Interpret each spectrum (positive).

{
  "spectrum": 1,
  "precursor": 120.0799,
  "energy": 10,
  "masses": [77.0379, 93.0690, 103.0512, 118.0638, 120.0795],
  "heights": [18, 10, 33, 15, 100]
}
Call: Composition C8H10N+; not identified further. Observed at 2.8 min.

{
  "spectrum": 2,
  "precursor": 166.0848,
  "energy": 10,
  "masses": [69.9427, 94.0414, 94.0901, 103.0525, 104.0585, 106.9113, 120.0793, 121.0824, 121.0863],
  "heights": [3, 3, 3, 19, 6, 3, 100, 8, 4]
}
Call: C9H12NO2+; most likely C9H11NO2 as [M+H]+. No structure assigned. A better scan would help confirm this. Estimated probability 0.89. Observed at 2.8 min.
Annotated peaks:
  120.0793: C8H10N+ (loss of CH2O2)
Possible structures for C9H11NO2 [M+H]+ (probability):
  Phenylalanine, NC(Cc1ccccc1)C(=O)O: 0.10
  none of these: 0.90

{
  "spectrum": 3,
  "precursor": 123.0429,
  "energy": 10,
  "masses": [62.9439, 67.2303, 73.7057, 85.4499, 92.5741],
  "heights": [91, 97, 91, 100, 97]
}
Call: Best ion formula, uncertain: C7H7O2+. A better scan would help confirm this. Some main peaks are unassigned, so the spectrum may be mixed. Observed at 2.8 min.

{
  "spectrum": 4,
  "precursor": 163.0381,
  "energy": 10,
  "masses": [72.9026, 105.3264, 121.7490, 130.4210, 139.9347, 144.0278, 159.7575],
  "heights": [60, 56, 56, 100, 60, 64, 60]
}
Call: Best ion formula, uncertain: C9H7O3+. May be an in-source fragment. Some main peaks are unassigned, so the spectrum may be mixed. Observed at 2.8 min.

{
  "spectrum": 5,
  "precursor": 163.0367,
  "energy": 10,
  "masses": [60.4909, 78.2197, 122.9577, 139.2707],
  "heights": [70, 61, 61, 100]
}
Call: Best ion formula, uncertain: C9H7O3+. A better scan would help confirm this. Some main peaks are unassigned, so the spectrum may be mixed. Observed at 2.9 min.

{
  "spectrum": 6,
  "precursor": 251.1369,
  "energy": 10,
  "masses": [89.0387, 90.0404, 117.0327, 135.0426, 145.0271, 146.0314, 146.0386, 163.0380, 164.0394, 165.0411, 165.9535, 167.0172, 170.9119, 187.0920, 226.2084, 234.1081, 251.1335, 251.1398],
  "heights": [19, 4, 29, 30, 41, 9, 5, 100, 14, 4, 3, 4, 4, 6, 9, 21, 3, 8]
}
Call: Tentatively Caffeoyl putrescin, NCCCCNC(=O)C=Cc1ccc(O)c(O)c1 (C13H18N2O3, [M+H]+). A better scan would help confirm this. Estimated probability 0.62. Observed at 3.1 min.
Annotated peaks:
  89.0387: C7H5+
  117.0327: C8H5O+
  135.0426: C8H7O2+
  163.0380: C9H7O3+ (loss of C4H12N2)
  251.1398: C13H19N2O3+ precursor
Possible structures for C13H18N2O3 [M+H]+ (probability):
  Caffeoyl putrescin, NCCCCNC(=O)C=Cc1ccc(O)c(O)c1: 0.62
  none of these: 0.38

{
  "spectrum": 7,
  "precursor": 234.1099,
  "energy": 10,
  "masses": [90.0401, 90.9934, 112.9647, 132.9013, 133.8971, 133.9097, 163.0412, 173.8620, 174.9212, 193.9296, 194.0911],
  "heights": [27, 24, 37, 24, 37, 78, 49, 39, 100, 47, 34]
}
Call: Best ion formula, uncertain: C13H16NO3+. This ion alone may not settle the call. Some main peaks are unassigned, so the spectrum may be mixed. Observed at 3.1 min.

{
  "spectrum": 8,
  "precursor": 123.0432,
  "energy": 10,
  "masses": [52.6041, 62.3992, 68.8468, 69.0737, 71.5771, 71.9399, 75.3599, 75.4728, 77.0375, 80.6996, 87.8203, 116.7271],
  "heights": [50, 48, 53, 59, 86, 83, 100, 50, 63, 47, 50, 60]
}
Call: Best ion formula, uncertain: C7H7O2+. Some main peaks are unassigned, so the spectrum may be mixed. Observed at 3.2 min.

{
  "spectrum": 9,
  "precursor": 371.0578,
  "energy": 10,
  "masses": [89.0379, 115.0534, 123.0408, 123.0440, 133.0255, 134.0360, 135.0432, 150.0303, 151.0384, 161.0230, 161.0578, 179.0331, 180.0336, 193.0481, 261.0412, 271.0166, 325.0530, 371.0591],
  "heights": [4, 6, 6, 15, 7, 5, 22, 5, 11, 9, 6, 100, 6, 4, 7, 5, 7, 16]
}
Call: Best ion formula, uncertain: C15H15O11+. Estimated probability 0.51. Observed at 3.3 min.
Annotated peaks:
  115.0534: C9H7+
  123.0440: C7H7O2+
  135.0432: C8H7O2+
  151.0384: C8H7O3+
  161.0230: C9H5O3+
  179.0331: C9H7O4+
  325.0530: C14H13O9+ (loss of CH2O2)
  371.0591: C15H15O11+ precursor

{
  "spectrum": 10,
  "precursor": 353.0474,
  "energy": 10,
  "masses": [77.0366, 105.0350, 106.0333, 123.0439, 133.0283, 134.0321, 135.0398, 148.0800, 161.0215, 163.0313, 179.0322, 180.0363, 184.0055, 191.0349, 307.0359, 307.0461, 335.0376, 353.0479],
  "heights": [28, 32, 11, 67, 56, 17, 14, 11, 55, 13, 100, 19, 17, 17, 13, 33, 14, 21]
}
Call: Best ion formula, uncertain: C15H13O10+. A better scan would help confirm this. Observed at 3.3 min.

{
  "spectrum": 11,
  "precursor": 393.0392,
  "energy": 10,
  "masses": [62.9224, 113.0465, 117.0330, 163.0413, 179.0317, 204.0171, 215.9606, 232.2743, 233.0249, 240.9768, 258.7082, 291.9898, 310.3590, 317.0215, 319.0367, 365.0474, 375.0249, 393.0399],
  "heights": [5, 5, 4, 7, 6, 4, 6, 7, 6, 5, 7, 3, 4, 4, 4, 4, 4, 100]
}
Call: Best ion formula, uncertain: C15H14NaO11+. This ion alone may not settle the call. Observed at 3.3 min.

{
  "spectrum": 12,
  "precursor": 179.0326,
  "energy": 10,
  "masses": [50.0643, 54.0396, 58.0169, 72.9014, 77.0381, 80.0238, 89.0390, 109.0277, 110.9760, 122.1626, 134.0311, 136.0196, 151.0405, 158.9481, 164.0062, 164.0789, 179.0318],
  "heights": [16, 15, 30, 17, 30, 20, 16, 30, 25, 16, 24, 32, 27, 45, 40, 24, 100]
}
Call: Best ion formula, uncertain: C9H7O4+. Some main peaks are unassigned, so the spectrum may be mixed. Observed at 3.5 min.

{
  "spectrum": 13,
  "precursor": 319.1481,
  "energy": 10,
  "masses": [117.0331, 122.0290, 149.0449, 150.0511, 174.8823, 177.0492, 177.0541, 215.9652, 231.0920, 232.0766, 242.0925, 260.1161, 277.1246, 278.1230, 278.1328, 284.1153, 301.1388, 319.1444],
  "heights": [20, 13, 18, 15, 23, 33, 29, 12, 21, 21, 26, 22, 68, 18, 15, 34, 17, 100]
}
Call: Losses from the precursor: H2O to 301.1388. Observed at 3.5 min.

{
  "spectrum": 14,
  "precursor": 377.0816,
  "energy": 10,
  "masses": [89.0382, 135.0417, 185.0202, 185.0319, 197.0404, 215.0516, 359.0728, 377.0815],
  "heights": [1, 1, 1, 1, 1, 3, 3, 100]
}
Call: Tentatively Chlorogenic Acid, O=C(C=Cc1ccc(O)c(O)c1)OC1CC(O)(C(=O)O)CC(O)C1O (C16H18O9, [M+Na]+). Class: Organooxygen compounds. Estimated probability 0.57. Observed at 3.7 min.
Annotated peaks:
  89.0382: C7H5+
  135.0417: C6H8NaO2+
  185.0202: C9H6NaO3+
  197.0404: C7H10NaO5+
  215.0516: C7H12NaO6+
  359.0728: C16H16NaO8+ (loss of H2O)
  377.0815: C16H18NaO9+ precursor
Possible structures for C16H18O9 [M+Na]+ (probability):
  Chlorogenic Acid, O=C(C=Cc1ccc(O)c(O)c1)OC1CC(O)(C(=O)O)CC(O)C1O: 0.57
  Cryptochlorogenic acid, O=C(C=Cc1ccc(O)c(O)c1)OC1C(O)CC(O)(C(=O)O)CC1O: 0.09
  1-Caffeoylquinic acid, O=C(C=Cc1ccc(O)c(O)c1)OC1(C(=O)O)CC(O)C(O)C(O)C1: 0.05
  O=C(C=Cc1cc(O)cc(O)c1)OC1CC(O)(C(=O)O)CC(O)C1O: 0.03
  none of these: 0.26

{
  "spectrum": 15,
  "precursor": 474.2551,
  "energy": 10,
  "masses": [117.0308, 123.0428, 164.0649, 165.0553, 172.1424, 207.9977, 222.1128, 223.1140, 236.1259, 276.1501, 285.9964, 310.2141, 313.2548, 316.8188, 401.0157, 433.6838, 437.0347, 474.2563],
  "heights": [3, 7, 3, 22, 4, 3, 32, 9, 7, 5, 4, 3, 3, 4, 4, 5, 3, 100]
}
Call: [M+H]+ of C25H35N3O6; a weak lead is Di-dihydrocaffeoyl spermidine, O=C(CCc1ccc(O)c(O)c1)NCCCCNCCCNC(=O)CCc1ccc(O)c(O)c1 or something close to it. Observed at 3.7 min.

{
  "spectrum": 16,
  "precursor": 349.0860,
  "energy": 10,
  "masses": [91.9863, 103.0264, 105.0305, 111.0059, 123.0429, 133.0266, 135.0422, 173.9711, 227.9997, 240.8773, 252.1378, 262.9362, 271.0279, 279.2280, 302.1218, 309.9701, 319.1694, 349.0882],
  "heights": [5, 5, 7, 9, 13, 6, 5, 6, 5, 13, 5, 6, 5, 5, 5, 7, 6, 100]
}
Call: Best ion formula, uncertain: C15H18NaO8+. A better scan would help confirm this. Observed at 3.8 min.

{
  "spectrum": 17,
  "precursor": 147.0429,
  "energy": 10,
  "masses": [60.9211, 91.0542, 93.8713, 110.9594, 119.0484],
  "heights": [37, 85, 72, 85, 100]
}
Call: Composition C9H7O2+; not identified further. Some main peaks are unassigned, so the spectrum may be mixed. Observed at 3.8 min.

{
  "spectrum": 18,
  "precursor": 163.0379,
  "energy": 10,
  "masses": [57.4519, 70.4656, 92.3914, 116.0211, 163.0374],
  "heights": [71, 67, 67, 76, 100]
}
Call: Composition C9H7O3+; not identified further. A better scan would help confirm this. Some main peaks are unassigned, so the spectrum may be mixed. Observed at 3.8 min.

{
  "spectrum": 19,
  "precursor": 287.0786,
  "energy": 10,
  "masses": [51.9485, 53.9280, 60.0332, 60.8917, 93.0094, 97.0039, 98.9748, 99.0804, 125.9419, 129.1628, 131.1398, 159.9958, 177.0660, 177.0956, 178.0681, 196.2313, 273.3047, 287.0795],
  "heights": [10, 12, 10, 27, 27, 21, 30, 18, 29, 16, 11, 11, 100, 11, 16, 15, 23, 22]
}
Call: [M+H]+ of C9H20O6P2, probably CCC1(COP(C)(=O)OC)COP(C)(=O)OC1. Estimated probability 0.72. Observed at 3.9 min.
Annotated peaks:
  97.0039: CH6O3P+
  99.0804: C6H11O+
  129.1628: C9H21+
  177.0660: C7H14O3P+ from *CC1(CC)COP(C)(=O)OC1
  287.0795: C9H21O6P2+ precursor
Possible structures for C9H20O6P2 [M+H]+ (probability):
  CCC1(COP(C)(=O)OC)COP(C)(=O)OC1: 0.72
  none of these: 0.28

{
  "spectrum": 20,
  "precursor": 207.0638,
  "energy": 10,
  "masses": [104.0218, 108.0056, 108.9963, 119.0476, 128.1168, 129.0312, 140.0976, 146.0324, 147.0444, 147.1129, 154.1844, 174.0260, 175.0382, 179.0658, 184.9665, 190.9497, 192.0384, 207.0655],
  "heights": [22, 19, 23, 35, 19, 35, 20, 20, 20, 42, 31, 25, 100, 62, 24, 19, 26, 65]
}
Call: Composition C11H11O4+; not identified further. Some main peaks are unassigned, so the spectrum may be mixed. Observed at 3.9 min.

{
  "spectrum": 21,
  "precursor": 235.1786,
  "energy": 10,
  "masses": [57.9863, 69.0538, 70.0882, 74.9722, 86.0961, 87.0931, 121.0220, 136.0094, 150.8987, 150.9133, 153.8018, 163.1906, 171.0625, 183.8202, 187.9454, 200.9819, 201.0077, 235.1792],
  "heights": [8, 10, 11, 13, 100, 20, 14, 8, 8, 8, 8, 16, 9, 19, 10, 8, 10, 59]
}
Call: Best ion formula, uncertain: C14H23N2O+. Observed at 4.1 min.

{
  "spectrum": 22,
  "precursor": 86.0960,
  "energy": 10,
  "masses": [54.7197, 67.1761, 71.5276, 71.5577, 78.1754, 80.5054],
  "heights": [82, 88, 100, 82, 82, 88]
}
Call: Best ion formula, uncertain: C5H12N+. May be an in-source fragment. Some main peaks are unassigned, so the spectrum may be mixed. Observed at 4.1 min.

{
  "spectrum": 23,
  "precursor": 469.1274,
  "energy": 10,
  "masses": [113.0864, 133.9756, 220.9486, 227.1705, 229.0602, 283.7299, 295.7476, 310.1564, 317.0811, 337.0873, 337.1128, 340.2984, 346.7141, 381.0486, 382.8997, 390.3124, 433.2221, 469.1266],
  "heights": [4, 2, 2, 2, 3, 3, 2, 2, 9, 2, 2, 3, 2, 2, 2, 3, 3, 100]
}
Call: Best ion formula, uncertain: C19H26NaO12+. Observed at 4.1 min.

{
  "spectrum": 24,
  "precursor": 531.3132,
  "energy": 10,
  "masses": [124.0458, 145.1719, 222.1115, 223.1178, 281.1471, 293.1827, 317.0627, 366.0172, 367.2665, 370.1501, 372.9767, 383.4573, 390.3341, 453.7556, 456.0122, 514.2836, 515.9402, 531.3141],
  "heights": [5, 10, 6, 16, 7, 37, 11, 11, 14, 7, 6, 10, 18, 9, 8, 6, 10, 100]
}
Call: Best ion formula, uncertain: C28H43N4O6+. Observed at 4.1 min.

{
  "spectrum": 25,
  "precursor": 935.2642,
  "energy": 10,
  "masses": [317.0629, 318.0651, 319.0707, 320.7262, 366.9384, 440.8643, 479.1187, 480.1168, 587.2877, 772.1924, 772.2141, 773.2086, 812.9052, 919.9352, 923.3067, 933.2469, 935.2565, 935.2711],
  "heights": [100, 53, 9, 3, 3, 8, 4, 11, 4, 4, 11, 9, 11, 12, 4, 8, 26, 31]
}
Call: [M]+ of C43H49O23; probably Petunidin-3-coumaroyl rutinoside-5-glucoside, COc1cc(-c2[o+]c3cc(O)cc(OC4OC(CO)C(O)C(O)C4O)c3cc2OC2OC(COC3OC(C)C(OC(=O)C=Cc4ccc(O)cc4)C(O)C3O)C(O)C(O)C2O)cc(O)c1O or a near isomer. Class: Flavonoids. The selected precursor is its M+2 isotope peak. Estimated probability 0.72. Observed at 4.2 min.

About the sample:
Mass spectrometer: Waters SYNAPT G2-S
